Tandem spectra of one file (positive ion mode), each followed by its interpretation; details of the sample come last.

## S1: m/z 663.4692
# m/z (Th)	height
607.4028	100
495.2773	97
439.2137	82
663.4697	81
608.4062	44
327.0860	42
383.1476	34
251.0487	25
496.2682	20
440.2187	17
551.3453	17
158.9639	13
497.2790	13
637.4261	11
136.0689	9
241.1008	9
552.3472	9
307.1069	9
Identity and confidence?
Mass differences fit C4H8 to 607.4028. tR 574 s.

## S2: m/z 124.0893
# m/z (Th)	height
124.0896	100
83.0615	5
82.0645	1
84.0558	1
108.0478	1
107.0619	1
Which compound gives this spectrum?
Mass differences fit NH3 to 107.0619. tR 589 s.

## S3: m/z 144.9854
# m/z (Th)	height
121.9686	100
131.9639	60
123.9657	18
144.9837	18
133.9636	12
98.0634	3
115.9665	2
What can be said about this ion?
Likely inorganic or metal-containing ion. This scan alone may not settle the call. tR 593 s.

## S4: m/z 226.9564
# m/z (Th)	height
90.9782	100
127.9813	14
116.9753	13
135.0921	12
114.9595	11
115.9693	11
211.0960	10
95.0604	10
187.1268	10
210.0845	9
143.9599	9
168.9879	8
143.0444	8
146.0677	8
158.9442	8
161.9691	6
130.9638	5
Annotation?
Tentative composition C4H5Cl2N4OS+. This scan alone may not settle the call. Some main peaks are unassigned, so the spectrum may be mixed. tR 593 s.

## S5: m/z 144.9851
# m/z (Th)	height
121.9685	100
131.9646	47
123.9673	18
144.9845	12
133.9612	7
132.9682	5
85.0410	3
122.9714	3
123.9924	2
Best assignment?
Likely inorganic or metal-containing ion. This scan alone may not settle the call. tR 594 s.

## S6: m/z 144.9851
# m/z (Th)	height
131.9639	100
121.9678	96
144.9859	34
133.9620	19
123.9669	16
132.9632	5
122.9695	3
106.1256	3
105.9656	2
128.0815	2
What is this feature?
Likely inorganic or metal-containing ion. This scan alone may not settle the call. tR 595 s.

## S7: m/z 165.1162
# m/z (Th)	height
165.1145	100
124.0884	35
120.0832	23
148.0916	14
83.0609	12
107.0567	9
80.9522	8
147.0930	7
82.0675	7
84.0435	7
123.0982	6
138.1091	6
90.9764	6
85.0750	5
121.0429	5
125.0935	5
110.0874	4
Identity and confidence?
Unassigned. tR 596 s.

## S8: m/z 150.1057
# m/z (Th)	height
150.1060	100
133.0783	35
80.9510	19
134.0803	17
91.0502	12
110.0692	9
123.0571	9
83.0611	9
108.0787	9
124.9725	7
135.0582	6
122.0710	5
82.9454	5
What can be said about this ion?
Mass differences fit NH3 to 133.0783. tR 597 s.

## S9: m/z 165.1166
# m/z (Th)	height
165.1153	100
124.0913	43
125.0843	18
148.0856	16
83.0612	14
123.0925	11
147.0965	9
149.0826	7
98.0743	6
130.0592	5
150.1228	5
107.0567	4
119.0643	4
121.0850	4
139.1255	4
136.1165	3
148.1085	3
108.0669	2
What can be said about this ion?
Not annotated. tR 598 s.

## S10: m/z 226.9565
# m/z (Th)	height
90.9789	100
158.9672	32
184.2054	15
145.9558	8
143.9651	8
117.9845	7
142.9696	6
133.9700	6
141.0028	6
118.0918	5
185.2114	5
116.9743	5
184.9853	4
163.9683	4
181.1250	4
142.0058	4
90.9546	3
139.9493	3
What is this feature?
Tentative composition C4H5Cl2N4OS+. This scan alone may not settle the call. Some main peaks are unassigned, so the spectrum may be mixed. tR 601 s.

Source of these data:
Instrument: maXis
Study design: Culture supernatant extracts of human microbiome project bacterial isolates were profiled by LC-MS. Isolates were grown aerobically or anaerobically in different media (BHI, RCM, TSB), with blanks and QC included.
Run type: blank
Method: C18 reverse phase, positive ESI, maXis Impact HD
Title: HMP cultures full set
Tags: bacteria, cultures, gut
